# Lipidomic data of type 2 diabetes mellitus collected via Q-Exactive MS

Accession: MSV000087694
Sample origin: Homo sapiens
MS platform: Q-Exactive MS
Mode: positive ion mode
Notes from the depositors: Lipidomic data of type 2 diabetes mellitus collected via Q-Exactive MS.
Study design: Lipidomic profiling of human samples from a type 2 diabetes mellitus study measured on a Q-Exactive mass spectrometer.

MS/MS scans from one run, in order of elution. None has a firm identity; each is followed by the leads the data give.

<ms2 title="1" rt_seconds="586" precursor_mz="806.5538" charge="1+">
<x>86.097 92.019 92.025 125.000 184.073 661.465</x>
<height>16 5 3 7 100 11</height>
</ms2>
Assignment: Ion C42H81NO11P+, likely [M+H]+ of C42H80NO11P; structure open. Class: Glycerophospholipids. (p = 0.77)

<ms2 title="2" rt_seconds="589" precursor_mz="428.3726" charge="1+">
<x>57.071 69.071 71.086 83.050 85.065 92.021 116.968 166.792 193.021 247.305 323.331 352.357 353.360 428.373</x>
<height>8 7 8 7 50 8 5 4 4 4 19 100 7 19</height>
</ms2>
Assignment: Tentative composition C25H50NO4+.

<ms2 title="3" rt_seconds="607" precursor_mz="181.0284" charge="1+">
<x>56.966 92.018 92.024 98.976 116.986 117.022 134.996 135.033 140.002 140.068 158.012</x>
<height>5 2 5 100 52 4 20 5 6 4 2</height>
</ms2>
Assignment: Likely inorganic or metal-containing ion. (p = 0.80)

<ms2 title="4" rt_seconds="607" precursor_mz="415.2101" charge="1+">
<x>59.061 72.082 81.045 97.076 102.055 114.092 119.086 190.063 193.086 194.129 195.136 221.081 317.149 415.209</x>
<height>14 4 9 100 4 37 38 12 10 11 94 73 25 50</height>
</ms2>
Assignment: Fragments with one fitting formula: 119.086 C9H11+, 114.092 C6H12NO+, 97.076 C5H9N2+, 81.045 C4H5N2+. Formula: undetermined. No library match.

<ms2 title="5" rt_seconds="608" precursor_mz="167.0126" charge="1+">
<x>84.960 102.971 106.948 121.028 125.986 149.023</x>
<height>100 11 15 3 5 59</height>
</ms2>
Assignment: Likely inorganic or metal-containing ion. (p = 0.80)

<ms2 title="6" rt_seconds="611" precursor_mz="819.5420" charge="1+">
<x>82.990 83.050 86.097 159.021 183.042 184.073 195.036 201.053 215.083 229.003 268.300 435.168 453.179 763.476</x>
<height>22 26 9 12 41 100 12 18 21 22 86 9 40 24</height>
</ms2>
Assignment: Fragments with one fitting formula: 86.097 C5H12N+, 83.050 C5H7O+. Formula: undetermined. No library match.

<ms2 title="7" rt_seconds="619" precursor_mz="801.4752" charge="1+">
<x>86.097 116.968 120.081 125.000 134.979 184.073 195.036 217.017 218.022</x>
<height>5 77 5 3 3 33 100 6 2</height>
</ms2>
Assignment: Fragments with one fitting formula: 120.081 C8H10N+, 86.097 C5H12N+. Formula: undetermined. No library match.

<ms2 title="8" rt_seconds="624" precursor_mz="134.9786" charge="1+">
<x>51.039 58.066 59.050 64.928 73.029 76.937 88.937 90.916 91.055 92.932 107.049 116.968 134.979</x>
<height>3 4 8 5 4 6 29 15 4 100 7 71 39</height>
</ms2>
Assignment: Likely inorganic or metal-containing ion. (p = 0.80)

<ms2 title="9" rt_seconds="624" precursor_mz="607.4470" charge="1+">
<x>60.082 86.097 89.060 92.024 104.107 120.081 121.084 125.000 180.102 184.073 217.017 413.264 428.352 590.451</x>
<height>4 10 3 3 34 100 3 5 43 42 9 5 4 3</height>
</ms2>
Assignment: Fragments with one fitting formula: 120.081 C8H10N+, 104.107 C5H14NO+, 86.097 C5H12N+. Possible markers: 120.081 (phenylalanine immonium), 104.107 (choline). Formula: undetermined. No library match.

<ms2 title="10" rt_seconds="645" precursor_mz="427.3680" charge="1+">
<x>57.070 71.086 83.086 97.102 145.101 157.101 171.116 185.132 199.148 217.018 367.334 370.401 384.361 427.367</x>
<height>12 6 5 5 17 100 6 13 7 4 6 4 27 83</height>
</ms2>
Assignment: Fragments with one fitting formula: 71.086 C5H11+, 57.070 C4H9+. Formula: undetermined. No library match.

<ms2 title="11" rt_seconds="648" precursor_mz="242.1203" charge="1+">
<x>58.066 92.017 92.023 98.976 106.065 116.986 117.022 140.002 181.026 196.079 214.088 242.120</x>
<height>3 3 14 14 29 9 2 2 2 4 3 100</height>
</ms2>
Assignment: Neutral losses: C2H6O to 196.079. Fragments with one fitting formula: 106.065 C7H8N+. Formula: undetermined. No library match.

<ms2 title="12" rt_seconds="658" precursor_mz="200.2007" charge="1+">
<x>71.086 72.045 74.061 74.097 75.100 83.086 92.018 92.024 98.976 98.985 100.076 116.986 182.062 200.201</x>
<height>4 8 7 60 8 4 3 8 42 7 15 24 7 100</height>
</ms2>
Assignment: Ion C12H26NO+, likely [M+H]+ of C12H25NO; structure open.

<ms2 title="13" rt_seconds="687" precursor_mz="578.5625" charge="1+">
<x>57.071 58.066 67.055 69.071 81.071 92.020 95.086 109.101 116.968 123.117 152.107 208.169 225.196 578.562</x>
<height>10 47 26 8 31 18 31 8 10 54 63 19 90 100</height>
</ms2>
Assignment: Fragments with one fitting formula: 152.107 C9H14NO+, 123.117 C9H15+, 109.101 C8H13+, 95.086 C7H11+, 81.071 C6H9+, 69.071 C5H9+, 67.055 C5H7+, 57.071 C4H9+. Formula: undetermined. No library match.

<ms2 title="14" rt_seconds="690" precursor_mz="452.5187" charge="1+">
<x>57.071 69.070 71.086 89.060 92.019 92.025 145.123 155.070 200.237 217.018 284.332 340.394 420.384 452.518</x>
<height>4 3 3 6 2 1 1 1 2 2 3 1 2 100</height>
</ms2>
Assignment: Fragments with one fitting formula: 155.070 C8H11O3+, 145.123 C8H17O2+, 92.025 C4H2N3+, 89.060 C4H9O2+, 71.086 C5H11+, 69.070 C5H9+, 57.071 C4H9+. Possible markers: 89.060 (polyethylene glycol unit). Formula: undetermined. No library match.

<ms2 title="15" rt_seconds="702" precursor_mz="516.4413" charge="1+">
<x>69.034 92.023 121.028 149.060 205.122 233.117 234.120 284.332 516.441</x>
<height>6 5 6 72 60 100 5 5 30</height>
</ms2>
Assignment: Tentative composition C33H58NO3+. (p = 0.60)

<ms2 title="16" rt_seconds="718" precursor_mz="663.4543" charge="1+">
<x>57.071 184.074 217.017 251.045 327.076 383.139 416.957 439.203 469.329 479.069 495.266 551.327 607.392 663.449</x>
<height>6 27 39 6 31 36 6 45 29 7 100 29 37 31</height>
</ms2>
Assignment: The ion is C42H64O4P+. This scan alone may not settle the call.

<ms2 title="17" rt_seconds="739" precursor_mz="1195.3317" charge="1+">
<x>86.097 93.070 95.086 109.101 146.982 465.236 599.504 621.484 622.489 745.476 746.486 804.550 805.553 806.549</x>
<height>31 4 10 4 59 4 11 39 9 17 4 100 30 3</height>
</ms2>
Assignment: Fragments with one fitting formula: 95.086 C7H11+, 86.097 C5H12N+. Formula: undetermined. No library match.

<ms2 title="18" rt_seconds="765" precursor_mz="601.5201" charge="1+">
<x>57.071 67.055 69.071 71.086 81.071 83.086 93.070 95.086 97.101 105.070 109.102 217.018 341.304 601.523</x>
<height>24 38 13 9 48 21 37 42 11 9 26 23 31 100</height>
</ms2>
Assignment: Ion C39H69O4+, likely [M+H-H2O]+ of C39H70O5; structure open. Class: Glycerolipids. (p = 0.88)

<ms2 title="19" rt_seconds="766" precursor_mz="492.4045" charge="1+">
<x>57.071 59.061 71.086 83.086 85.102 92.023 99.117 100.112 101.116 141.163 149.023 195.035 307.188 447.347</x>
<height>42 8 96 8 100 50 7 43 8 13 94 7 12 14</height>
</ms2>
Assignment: Tentative composition C30H54NO4+. Class: Benzene and substituted derivatives. (p = 0.82)

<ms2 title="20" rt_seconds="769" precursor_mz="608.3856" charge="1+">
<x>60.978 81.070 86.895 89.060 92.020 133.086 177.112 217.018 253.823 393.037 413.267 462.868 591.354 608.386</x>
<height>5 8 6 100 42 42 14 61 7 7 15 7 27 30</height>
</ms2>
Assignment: [M+NH4]+ of C26H54O14; best candidate, uncertain: HO-PEG13-OH, OCCOCCOCCOCCOCCOCCOCCOCCOCCOCCOCCOCCOCCO. Class: Organooxygen compounds. This scan alone may not settle the call. (p = 0.67).
Ranked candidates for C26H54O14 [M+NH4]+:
HO-PEG13-OH, OCCOCCOCCOCCOCCOCCOCCOCCOCCOCCOCCOCCOCCO 0.67
something else 0.33

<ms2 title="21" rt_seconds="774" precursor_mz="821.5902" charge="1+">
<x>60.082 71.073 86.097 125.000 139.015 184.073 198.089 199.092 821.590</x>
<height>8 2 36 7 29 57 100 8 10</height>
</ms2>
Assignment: Tentative composition C47H83NO8P+.

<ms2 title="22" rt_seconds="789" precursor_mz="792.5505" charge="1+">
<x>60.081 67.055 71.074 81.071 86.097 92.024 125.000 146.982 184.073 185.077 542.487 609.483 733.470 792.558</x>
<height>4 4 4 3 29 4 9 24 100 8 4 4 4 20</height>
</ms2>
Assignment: Tentative composition C43H80NNaO8P+. Class: Glycerophospholipids. (p = 0.66)

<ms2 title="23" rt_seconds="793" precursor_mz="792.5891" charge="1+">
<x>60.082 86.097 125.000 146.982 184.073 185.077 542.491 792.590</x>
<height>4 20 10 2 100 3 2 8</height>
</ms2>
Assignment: Probably PC O-38:6, C46H82NO7P, as [M+H]+. (p = 0.89)

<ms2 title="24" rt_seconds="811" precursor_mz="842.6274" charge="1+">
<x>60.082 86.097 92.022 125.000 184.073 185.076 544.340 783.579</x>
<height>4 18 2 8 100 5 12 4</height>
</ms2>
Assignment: Tentative composition C47H89NO9P+.

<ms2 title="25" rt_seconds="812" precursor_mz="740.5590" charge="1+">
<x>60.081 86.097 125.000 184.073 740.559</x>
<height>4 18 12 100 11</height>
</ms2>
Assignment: Probably PC O-34:4, C42H78NO7P, as [M+H]+. (p = 0.89)

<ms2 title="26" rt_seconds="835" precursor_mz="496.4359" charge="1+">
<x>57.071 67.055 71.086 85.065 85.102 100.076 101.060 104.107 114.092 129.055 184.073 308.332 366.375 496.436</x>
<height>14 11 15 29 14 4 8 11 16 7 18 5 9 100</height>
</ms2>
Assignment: Fragments with one fitting formula: 129.055 C6H9O3+, 114.092 C6H12NO+, 104.107 C5H14NO+, 101.060 C5H9O2+, 85.102 C6H13+, 85.065 C5H9O+, 71.086 C5H11+, 67.055 C5H7+. Possible markers: 104.107 (choline). Formula: undetermined. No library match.

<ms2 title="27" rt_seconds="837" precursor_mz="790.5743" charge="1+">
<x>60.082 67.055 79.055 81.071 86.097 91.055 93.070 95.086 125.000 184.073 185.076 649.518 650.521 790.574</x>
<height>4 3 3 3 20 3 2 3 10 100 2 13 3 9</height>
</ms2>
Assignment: Tentative composition C44H82NNaO7P+. This ion alone may not settle the call. (p = 0.80)

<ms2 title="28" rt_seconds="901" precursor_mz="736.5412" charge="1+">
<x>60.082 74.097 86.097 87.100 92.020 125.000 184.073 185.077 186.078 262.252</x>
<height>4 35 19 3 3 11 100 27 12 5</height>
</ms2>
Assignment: Fragments with one fitting formula: 86.097 C5H12N+, 74.097 C4H12N+. Formula: undetermined. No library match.

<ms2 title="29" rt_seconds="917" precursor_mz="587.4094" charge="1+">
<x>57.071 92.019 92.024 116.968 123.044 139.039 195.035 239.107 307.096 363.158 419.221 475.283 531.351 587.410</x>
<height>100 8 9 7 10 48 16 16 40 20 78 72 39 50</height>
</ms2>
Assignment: Fragments with one fitting formula: 139.039 C7H7O3+, 123.044 C7H7O2+, 92.024 C4H2N3+. Formula: undetermined. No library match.
